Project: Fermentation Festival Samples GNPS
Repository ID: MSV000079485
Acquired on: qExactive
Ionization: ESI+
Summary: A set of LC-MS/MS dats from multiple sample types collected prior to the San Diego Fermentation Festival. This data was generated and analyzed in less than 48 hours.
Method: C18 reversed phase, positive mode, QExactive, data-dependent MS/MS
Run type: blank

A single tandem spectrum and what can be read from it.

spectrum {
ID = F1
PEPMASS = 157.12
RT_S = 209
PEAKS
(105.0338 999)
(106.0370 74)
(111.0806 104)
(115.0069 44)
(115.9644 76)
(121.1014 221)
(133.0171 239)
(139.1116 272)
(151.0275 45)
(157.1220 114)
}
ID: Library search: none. No confident formula. Low-mass fragments fit 111.0806 C7H11O+.
